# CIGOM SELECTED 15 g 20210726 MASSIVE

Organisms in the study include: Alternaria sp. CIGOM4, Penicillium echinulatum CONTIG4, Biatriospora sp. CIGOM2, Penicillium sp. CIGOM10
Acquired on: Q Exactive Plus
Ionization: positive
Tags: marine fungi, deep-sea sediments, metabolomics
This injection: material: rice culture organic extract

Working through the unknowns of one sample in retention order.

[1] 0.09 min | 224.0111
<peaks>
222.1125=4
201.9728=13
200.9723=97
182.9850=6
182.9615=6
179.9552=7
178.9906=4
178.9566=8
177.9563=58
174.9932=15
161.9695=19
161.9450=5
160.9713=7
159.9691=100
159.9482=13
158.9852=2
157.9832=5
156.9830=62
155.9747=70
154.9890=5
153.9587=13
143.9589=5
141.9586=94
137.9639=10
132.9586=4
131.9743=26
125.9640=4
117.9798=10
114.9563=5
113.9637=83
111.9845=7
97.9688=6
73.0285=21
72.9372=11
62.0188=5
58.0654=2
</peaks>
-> Reads as inorganic or metal-containing ion.

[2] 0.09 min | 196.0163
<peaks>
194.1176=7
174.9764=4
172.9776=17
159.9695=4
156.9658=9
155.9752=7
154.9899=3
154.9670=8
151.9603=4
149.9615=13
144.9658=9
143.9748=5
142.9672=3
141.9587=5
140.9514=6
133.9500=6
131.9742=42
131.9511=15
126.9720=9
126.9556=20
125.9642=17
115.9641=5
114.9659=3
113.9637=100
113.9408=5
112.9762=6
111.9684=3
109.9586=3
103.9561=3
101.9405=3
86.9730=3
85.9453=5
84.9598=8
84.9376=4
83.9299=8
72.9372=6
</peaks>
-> Reads as inorganic or metal-containing ion.

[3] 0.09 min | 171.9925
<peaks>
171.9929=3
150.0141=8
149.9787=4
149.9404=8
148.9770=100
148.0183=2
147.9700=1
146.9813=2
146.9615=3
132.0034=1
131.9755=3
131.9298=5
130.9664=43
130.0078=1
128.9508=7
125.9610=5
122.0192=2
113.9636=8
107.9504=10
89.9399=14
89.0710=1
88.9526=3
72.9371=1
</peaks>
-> Reads as inorganic or metal-containing ion.

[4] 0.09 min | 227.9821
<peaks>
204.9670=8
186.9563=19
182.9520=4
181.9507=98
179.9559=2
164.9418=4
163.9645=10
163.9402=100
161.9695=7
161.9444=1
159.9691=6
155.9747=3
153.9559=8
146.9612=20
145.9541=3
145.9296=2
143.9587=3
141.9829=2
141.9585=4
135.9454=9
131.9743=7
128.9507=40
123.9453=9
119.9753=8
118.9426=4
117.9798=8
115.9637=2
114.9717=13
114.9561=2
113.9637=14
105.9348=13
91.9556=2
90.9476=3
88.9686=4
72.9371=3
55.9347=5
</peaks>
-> Reads as inorganic or metal-containing ion.

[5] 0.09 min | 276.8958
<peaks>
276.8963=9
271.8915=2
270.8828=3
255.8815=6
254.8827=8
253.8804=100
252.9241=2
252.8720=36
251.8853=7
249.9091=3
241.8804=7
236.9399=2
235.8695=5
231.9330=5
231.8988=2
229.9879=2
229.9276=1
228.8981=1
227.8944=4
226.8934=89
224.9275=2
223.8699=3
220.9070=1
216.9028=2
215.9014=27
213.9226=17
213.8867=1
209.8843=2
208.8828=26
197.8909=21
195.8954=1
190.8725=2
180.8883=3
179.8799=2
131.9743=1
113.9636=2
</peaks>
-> Reads as inorganic or metal-containing ion.

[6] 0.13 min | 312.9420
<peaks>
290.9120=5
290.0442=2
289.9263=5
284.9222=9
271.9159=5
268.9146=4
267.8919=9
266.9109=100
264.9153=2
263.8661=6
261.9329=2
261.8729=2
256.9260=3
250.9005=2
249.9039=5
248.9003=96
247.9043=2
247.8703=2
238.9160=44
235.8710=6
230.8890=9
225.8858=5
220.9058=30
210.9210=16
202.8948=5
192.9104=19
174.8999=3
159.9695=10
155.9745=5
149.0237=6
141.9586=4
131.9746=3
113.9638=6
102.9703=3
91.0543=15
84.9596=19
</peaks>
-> Reads as inorganic or metal-containing ion.

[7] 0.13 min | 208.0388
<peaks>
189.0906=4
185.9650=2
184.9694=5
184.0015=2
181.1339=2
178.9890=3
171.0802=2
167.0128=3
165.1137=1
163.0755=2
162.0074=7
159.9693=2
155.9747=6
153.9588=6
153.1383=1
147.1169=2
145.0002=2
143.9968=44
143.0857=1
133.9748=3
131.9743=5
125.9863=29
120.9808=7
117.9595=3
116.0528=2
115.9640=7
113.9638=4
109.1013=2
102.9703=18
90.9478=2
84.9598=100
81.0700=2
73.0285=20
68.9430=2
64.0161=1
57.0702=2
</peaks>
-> Probably not a sample metabolite as such: calcium adduct ion, CaC7H10N3O2+. This scan alone may not settle the call.

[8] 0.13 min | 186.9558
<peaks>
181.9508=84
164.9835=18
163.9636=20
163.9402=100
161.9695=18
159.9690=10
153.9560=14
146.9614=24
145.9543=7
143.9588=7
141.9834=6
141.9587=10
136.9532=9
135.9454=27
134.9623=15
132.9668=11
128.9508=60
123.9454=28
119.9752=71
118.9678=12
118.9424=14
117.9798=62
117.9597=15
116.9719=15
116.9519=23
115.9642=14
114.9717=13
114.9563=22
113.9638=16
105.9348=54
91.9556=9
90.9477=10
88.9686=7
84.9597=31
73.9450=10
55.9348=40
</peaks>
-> Reads as inorganic or metal-containing ion.

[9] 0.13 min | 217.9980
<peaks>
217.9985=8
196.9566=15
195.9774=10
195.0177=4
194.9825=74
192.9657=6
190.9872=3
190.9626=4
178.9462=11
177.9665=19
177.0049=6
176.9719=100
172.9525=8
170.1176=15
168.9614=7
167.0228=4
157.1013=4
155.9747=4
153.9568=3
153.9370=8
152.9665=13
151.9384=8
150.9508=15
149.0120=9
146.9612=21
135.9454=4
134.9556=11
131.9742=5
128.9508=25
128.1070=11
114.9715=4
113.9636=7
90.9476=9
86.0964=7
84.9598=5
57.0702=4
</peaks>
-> Reads as inorganic or metal-containing ion.

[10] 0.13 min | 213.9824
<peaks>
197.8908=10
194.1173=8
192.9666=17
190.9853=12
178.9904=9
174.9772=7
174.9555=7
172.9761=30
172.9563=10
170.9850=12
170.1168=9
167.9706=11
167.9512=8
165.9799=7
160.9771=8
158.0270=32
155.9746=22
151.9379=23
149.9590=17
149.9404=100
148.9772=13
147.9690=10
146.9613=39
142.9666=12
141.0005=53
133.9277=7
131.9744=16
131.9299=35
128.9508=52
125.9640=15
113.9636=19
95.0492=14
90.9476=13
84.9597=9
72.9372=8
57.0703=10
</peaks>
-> Reads as inorganic or metal-containing ion.

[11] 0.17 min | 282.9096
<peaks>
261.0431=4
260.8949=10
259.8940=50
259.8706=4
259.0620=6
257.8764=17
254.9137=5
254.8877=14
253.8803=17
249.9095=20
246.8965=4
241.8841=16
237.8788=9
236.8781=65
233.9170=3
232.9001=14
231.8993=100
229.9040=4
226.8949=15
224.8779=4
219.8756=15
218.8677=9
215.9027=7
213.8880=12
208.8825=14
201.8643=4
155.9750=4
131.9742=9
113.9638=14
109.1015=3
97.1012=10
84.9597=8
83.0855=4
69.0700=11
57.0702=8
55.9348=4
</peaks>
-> Reads as inorganic or metal-containing ion.

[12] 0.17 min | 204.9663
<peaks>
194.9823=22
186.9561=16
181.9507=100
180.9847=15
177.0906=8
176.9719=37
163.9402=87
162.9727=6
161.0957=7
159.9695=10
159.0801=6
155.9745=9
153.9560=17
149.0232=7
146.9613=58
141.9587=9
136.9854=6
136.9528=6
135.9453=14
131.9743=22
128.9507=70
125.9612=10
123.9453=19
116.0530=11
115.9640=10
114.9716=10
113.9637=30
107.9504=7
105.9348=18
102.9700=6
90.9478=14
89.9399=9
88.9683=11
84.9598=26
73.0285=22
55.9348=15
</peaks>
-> Reads as inorganic or metal-containing ion.

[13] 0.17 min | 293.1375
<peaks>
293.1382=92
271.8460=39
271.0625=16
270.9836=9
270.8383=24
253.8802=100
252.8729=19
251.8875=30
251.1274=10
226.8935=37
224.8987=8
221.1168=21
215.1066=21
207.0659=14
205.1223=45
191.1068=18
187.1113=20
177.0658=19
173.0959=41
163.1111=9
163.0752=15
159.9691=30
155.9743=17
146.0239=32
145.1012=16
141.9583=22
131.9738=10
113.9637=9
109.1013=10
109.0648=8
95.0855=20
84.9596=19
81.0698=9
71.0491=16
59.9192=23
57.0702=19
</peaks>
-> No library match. No formula scored well. Losses from the precursor: C2H2O to 251.1274. Low-mass fragments fit 145.1012 C11H13+, 109.1013 C8H13+, 109.0648 C7H9O+, 95.0855 C7H11+, 81.0698 C6H9+, 71.0491 C4H7O+, 57.0702 C4H9+.

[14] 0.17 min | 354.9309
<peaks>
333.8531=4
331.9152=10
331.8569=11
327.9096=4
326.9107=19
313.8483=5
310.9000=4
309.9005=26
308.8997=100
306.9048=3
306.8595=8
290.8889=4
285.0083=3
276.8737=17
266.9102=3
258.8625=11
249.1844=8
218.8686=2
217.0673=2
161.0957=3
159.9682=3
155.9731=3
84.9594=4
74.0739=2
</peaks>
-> Reads as inorganic or metal-containing ion.

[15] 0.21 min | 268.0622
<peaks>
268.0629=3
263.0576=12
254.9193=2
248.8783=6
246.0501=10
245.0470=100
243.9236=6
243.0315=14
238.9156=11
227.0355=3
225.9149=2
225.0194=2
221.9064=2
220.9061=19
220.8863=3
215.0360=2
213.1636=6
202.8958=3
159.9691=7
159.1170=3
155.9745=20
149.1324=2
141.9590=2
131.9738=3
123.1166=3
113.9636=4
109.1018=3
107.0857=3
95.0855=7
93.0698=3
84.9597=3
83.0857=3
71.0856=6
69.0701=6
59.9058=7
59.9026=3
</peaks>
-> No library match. No formula scored well. Low-mass fragments fit 95.0855 C7H11+, 71.0856 C5H11+, 69.0701 C5H9+.

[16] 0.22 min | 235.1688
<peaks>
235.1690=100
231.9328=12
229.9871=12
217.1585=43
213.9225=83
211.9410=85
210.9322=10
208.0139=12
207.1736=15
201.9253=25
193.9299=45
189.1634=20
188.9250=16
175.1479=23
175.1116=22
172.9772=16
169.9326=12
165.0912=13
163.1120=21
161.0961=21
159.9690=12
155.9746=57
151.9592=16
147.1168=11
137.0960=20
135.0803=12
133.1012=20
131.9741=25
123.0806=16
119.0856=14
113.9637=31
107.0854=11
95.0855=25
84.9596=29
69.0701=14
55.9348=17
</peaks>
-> Ion formula probably C15H23O2+. Some main peaks are unassigned, so the spectrum may be mixed.
